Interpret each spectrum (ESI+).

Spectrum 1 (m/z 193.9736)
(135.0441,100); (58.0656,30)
Reads as inorganic or metal-containing ion. This scan alone may not settle the call. Estimated probability 0.78. It comes off at 13.9 min.

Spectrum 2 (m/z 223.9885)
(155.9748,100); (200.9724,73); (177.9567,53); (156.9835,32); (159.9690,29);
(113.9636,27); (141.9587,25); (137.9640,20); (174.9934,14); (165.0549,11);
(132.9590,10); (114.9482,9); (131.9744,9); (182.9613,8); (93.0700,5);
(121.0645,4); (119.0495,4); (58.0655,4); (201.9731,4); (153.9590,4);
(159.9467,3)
Reads as inorganic or metal-containing ion. Estimated probability 0.80. It comes off at 14.0 min.

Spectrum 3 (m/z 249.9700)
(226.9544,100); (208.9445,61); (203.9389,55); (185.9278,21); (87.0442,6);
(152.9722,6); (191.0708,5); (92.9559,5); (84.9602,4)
Reads as inorganic or metal-containing ion. Estimated probability 0.80. It comes off at 14.0 min.

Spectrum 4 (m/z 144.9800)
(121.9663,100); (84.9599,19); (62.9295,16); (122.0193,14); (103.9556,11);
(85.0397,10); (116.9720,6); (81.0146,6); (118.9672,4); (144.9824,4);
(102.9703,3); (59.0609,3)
Reads as inorganic or metal-containing ion. Estimated probability 0.80. It comes off at 14.0 min.

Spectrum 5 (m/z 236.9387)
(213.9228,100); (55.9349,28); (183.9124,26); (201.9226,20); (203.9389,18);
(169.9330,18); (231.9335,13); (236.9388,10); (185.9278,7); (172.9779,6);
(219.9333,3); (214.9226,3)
Reads as inorganic or metal-containing ion. Estimated probability 0.80. It comes off at 14.1 min.

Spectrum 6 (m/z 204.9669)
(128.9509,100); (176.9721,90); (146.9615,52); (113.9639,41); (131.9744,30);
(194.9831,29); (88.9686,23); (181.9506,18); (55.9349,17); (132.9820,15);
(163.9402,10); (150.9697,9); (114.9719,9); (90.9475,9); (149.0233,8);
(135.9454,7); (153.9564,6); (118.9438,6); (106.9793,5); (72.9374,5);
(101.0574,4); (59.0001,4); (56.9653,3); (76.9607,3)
Reads as inorganic or metal-containing ion. Estimated probability 0.80. It comes off at 14.1 min.

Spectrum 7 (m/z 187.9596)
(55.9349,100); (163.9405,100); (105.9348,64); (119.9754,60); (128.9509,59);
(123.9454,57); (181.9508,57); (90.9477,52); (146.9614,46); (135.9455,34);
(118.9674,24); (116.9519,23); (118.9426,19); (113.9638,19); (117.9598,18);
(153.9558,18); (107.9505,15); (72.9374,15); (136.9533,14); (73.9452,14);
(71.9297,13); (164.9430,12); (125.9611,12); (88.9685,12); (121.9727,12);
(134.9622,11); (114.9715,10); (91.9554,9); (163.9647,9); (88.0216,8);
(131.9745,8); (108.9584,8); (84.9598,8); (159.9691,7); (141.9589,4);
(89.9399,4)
Reads as inorganic or metal-containing ion. Estimated probability 0.80. It comes off at 14.1 min.

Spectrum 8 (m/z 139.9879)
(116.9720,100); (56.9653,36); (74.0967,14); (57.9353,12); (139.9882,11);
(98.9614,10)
Reads as inorganic or metal-containing ion. Estimated probability 0.80. It comes off at 14.1 min.

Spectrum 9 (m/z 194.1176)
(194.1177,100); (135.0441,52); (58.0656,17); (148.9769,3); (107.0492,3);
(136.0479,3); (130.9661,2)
Tentatively (4-carboxyphenyl)methyl-trimethylazanium, C[N+](C)(C)Cc1ccc(C(=O)O)cc1 (C11H16NO2, [M]+). Estimated probability 0.57. It comes off at 14.1 min.
Fragment ions: m/z 194.1177 precursor; m/z 135.0441 C8H7O2+ (loss of C3H9N); m/z 107.0492 C7H7O+ (loss of C4H9NO); m/z 58.0656 C3H8N+ (loss of C8H8O2)
Structure candidates for C11H16NO2 [M]+, most likely first: (4-carboxyphenyl)methyl-trimethylazanium, C[N+](C)(C)Cc1ccc(C(=O)O)cc1, p=57%; (3-carboxyphenyl)methyl-trimethylazanium, C[N+](C)(C)Cc1cccc(C(=O)O)c1, p=6%; none of these, p=37%

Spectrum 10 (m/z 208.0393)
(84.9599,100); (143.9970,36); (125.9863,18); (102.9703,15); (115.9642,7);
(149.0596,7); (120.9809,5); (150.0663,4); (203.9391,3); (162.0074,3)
Reads as calcium adduct ion (CaC7H10N3O2+). Estimated probability 0.80. It comes off at 14.1 min.

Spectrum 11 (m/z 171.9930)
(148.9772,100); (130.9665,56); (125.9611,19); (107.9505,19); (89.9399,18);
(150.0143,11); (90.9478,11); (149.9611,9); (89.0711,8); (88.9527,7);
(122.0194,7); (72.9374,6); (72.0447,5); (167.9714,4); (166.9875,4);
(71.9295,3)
Reads as inorganic or metal-containing ion. Estimated probability 0.80. It comes off at 14.1 min.

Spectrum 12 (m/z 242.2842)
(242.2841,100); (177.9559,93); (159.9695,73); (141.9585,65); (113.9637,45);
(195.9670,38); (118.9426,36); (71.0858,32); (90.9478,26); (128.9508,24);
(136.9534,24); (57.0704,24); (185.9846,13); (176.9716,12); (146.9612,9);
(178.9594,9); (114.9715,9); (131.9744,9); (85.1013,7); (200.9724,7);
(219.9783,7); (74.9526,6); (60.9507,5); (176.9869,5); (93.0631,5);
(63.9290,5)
Best ion formula, uncertain: C16H36N+. Some main peaks are unassigned, so the spectrum may be mixed. It comes off at 14.1 min.

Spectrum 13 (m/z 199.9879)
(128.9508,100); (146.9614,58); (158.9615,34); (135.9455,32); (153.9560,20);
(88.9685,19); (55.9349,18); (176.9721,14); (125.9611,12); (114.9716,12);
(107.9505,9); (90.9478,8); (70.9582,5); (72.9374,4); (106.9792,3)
Reads as inorganic or metal-containing ion. Estimated probability 0.80. It comes off at 14.1 min.

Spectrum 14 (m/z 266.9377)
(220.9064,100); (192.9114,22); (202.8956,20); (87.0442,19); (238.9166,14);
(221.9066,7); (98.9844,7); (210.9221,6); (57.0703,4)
Reads as inorganic or metal-containing ion. Estimated probability 0.80. It comes off at 14.2 min.

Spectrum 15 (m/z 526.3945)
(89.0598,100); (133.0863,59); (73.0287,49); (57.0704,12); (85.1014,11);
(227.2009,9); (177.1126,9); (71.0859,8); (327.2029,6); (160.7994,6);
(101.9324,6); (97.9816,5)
C26H56NO9+; most likely C26H52O9 as [M+NH4]+. No structure assigned. This scan alone may not settle the call. Estimated probability 0.90. It comes off at 14.2 min.
Fragment ions: m/z 327.2029 C14H31O8+ (loss of C12H25NO); m/z 227.2009 C14H27O2+; m/z 177.1126 C8H17O4+; m/z 133.0863 C6H13O3+; m/z 89.0598 C4H9O2+; m/z 85.1014 C6H13+; m/z 73.0287 C3H5O2+; m/z 71.0859 C5H11+; m/z 57.0704 C4H9+
Structure candidates for C26H52O9 [M+NH4]+, most likely first: CCCCCCCCCCCOCCOCCOCCOCCOCCOCCOCCOC=O (in silico), p=8%; CCCCCCCCCCCC(=O)OCCOCCOCCOCCOCCOCCOCCO, p=5%; none of these, p=87%

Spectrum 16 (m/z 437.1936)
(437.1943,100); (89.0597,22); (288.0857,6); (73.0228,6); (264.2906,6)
Best ion formula, uncertain: C24H30NaO6+. Estimated probability 0.50. It comes off at 14.2 min.

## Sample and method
Acquired on: Q-Exactive plus
Study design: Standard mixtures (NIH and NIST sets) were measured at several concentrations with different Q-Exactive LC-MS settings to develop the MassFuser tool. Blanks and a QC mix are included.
Run type: blank
Data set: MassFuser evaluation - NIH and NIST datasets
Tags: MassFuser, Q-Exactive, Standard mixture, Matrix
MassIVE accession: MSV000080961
